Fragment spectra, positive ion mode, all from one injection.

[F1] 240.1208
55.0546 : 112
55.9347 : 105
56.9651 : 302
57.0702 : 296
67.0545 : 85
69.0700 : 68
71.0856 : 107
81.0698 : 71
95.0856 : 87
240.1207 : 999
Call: Small ions: 95.0856 C7H11+, 81.0698 C6H9+, 71.0856 C5H11+, 69.0700 C5H9+, 67.0545 C5H7+, 57.0702 C4H9+, 55.0546 C4H7+. No formula scored well. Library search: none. Elutes at 6.7 min.

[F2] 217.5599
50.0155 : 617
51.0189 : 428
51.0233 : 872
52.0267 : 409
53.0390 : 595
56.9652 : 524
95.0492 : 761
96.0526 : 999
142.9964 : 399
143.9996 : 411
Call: No formula scored well. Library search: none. Elutes at 7.7 min.

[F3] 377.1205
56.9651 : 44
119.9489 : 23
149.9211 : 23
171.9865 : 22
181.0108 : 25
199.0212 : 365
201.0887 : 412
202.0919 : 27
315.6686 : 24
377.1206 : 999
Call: Mass differences fit C6H8O6 to 201.0887. Ranked ion formulas (unconfirmed): C17H22NaO8+ 0.14. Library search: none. Elutes at 7.7 min.

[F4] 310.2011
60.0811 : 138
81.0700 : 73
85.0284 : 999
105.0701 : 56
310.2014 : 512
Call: Tentatively the lipid CAR 10:3 (C17H27NO4, [M+H]+). Elutes at 8.0 min.
Peaks: 60.0811 C3H10N+; 81.0700 C6H9+; 85.0284 C4H5O2+; 105.0701 C8H9+; 310.2014 C17H28NO4+ precursor

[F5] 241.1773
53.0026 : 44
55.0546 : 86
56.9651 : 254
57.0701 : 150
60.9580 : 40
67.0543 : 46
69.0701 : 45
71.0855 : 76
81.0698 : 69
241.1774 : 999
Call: Tentative composition C12H26NaO3+. Elutes at 8.3 min.
Possible structures for C12H26O3 [M+Na]+ (probability): 8,8-Dimethoxy-2,6-dimethyl-2-octanol, COC(CC(C)CCCC(C)(C)O)OC: 0.32; other: 0.68
Peaks: 55.0546 C4H7+; 57.0701 C4H9+; 67.0543 C5H7+; 69.0701 C5H9+; 71.0855 C5H11+; 81.0698 C6H9+; 241.1774 C12H26NaO3+ precursor

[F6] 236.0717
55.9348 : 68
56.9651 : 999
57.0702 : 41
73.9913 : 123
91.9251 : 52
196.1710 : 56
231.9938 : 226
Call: Reads as calcium adduct ion (CaC12H15NNa+). Elutes at 8.9 min.

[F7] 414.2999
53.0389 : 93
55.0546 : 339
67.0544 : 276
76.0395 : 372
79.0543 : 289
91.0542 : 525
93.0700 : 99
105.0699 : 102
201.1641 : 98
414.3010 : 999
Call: [M+H-2H2O]+ of C26H43NO5; probably Glycoursodeoxycholic acid, CC(CCC(=O)NCC(=O)O)C1CCC2C3C(O)CC4CC(O)CCC4(C)C3CCC12C or a near isomer. Class: Steroids and steroid derivatives. Elutes at 9.0 min.
Possible structures (probability): Glycoursodeoxycholic acid, CC(CCC(=O)NCC(=O)O)C1CCC2C3C(O)CC4CC(O)CCC4(C)C3CCC12C as [M+H-2H2O]+: 0.19; Glycohyodeoxycholic acid, CC(CCC(=O)NCC(=O)O)C1CCC2C3CC(O)C4CC(O)CCC4(C)C3CCC12C as [M+H-2H2O]+: 0.11; CC(CCC(=O)NCC(=O)O)C1CCC2C3CC=C4CC(O)CCC4(C)C3CCC12C as [M+H-H2O]+: 0.07; glycodeoxycholic acid, CC(CCC(=O)NCC(=O)O)C1CCC2C3CCC4CC(O)CCC4(C)C3CC(O)C12C as [M+H-2H2O]+: 0.06; other: 0.57
Peaks: 53.0389 C4H5+; 55.0546 C4H7+; 67.0544 C5H7+; 76.0395 C2H6NO2+; 79.0543 C6H7+; 91.0542 C7H7+; 93.0700 C7H9+; 105.0699 C8H9+; 201.1641 C15H21+; 414.3010 C26H40NO3+ precursor

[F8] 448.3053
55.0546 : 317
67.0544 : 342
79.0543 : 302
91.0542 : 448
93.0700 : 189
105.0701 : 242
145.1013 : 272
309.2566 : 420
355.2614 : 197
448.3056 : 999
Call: Ion C26H42NO5+, likely [M+H]+ of C26H41NO5; structure open. Elutes at 9.6 min.
Possible structures for C26H41NO5 [M+H]+ (probability): CC(CCC(=O)NCC(=O)O)C1CCC2C3CCC4CC(O)CCC4(C)C3CC(=O)C12C (in silico): 0.11; other: 0.89
Peaks: 55.0546 C4H7+; 67.0544 C5H7+; 79.0543 C6H7+; 91.0542 C7H7+; 93.0700 C7H9+; 105.0701 C8H9+; 145.1013 C11H13+; 309.2566 C23H33+; 448.3056 C26H42NO5+ precursor

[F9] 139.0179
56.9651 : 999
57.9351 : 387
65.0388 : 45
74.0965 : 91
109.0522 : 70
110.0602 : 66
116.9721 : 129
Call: Likely inorganic or metal-containing ion. Elutes at 9.8 min.

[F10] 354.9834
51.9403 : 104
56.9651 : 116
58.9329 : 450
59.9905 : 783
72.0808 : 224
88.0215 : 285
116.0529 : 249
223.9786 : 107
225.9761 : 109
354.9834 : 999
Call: Small ions: 72.0808 C4H10N+. No formula scored well. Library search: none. Elutes at 10.0 min.

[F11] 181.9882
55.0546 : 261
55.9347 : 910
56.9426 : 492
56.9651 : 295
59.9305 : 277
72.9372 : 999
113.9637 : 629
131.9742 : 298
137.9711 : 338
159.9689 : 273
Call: Likely inorganic or metal-containing ion. Elutes at 10.1 min.

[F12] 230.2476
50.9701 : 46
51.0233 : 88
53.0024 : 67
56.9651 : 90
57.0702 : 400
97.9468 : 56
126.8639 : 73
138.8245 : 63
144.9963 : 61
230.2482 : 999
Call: Tentative composition C14H32NO+. Elutes at 10.8 min.

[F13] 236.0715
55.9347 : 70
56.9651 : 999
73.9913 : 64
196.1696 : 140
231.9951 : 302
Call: Reads as calcium adduct ion (CaC12H15NNa+). Elutes at 10.8 min.

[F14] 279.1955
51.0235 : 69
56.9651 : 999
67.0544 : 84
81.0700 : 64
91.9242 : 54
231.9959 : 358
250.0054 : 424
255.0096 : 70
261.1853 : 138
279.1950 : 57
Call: Composition C17H27O3+; not identified further. Another ion of the same compound would help confirm this. Much of the strong signal is not assigned to this ion. Elutes at 11.2 min.

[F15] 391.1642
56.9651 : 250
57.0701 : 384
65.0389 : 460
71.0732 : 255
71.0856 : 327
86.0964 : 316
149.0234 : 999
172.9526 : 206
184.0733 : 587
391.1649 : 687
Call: Small ions: 86.0964 C5H12N+, 71.0856 C5H11+, 65.0389 C5H5+, 57.0701 C4H9+. Ranked ion formulas (unconfirmed): C23H23N2O4+ 0.13. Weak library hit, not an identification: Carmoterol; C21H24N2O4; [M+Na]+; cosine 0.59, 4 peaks. Elutes at 12.0 min.

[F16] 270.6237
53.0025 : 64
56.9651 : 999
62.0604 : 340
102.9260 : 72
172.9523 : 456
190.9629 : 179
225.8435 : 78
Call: Likely inorganic or metal-containing ion. Elutes at 12.1 min.

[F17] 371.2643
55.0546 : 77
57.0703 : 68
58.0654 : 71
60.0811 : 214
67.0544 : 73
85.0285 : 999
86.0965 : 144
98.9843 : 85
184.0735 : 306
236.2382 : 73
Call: Small ions: 86.0965 C5H12N+, 85.0285 C4H5O2+, 67.0544 C5H7+, 60.0811 C3H10N+, 58.0654 C3H8N+, 57.0703 C4H9+, 55.0546 C4H7+. No formula scored well. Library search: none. Elutes at 12.4 min.

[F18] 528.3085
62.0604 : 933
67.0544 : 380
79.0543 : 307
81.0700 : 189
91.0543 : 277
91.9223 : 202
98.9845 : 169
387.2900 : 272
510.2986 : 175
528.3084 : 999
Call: Tentatively the lipid LPE 22:5 (C27H46NO7P, [M+H]+). Elutes at 12.7 min.
Peaks: 62.0604 C2H8NO+; 67.0544 C5H7+; 79.0543 C6H7+; 81.0700 C6H9+; 91.0543 C7H7+; 98.9845 H4O4P+; 387.2900 C25H39O3+; 510.2986 C27H45NO6P+; 528.3084 C27H47NO7P+ precursor

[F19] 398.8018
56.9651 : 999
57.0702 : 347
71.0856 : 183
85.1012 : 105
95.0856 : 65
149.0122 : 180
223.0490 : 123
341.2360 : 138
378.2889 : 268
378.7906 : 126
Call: Small ions: 95.0856 C7H11+, 85.1012 C6H13+, 71.0856 C5H11+, 57.0702 C4H9+. No formula scored well. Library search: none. Elutes at 13.0 min.

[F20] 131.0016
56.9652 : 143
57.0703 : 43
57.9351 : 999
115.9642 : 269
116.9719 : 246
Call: Likely inorganic or metal-containing ion. Elutes at 13.0 min.

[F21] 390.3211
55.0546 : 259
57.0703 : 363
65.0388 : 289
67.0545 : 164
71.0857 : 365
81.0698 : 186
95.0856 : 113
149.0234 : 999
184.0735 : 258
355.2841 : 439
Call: Composition C21H44NO5+; not identified further. Class: Glycerolipids. Elutes at 13.5 min.
Peaks: 55.0546 C4H7+; 57.0703 C4H9+; 65.0388 C5H5+; 67.0545 C5H7+; 71.0857 C5H11+; 81.0698 C6H9+; 95.0856 C7H11+; 355.2841 C21H39O4+

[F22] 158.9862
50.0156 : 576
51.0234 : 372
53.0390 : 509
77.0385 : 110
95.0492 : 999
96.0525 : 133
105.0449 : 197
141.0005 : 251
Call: Small ions: 51.0234 C4H3+. No formula scored well. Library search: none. Elutes at 13.5 min.

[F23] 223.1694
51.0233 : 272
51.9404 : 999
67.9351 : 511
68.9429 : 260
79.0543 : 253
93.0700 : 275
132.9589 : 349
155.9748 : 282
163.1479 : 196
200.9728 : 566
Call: Ion C14H23O2+, likely [M+H]+ of C14H22O2; structure open. Much of the strong signal is not assigned to this ion. Elutes at 13.7 min.

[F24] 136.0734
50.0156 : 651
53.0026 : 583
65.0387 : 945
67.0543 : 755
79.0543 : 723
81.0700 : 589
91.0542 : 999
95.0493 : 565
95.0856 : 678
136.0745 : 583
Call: Composition C6H11NNaO+; not identified further. Another ion of the same compound would help confirm this. Elutes at 13.9 min.
Peaks: 50.0156 C4H2+•; 53.0026 C3HO+; 65.0387 C5H5+; 67.0543 C5H7+; 79.0543 C6H7+; 81.0700 C6H9+; 95.0493 C6H7O+; 136.0745 C6H11NNaO+ precursor

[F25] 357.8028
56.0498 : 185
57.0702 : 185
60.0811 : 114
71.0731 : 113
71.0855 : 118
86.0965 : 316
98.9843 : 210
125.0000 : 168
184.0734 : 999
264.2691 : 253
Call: Small ions: 86.0965 C5H12N+, 71.0855 C5H11+, 60.0811 C3H10N+, 57.0702 C4H9+, 56.0498 C3H6N+. No formula scored well. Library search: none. Elutes at 13.9 min.

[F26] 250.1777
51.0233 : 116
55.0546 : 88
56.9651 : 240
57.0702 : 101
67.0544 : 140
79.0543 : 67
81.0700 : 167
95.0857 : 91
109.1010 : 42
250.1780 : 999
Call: Composition C13H25NNaO2+; not identified further. Another ion of the same compound would help confirm this. Elutes at 13.9 min.
Peaks: 51.0233 C4H3+; 55.0546 C4H7+; 57.0702 C4H9+; 67.0544 C5H7+; 79.0543 C6H7+; 81.0700 C6H9+; 95.0857 C7H11+; 109.1010 C8H13+; 250.1780 C13H25NNaO2+ precursor

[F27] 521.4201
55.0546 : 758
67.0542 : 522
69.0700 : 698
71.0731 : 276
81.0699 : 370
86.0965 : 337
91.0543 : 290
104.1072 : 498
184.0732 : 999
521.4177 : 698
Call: Small ions: 104.1072 C5H14NO+, 91.0543 C7H7+, 86.0965 C5H12N+, 81.0699 C6H9+, 69.0700 C5H9+, 67.0542 C5H7+, 55.0546 C4H7+. No formula scored well. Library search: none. Elutes at 14.1 min.

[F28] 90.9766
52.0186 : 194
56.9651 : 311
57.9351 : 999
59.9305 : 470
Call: Likely inorganic or metal-containing ion. Elutes at 14.3 min.

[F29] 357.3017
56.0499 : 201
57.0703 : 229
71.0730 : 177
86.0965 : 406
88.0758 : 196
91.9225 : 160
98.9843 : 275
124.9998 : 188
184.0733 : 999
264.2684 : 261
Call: Small ions: 88.0758 C4H10NO+, 86.0965 C5H12N+, 57.0703 C4H9+, 56.0499 C3H6N+. No formula scored well. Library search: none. Elutes at 14.5 min.

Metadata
Organism or sample type: Homo sapiens
Mass spectrometer: Q Exactive
Clinical group: first episode psychosis
Material: plasma
Title: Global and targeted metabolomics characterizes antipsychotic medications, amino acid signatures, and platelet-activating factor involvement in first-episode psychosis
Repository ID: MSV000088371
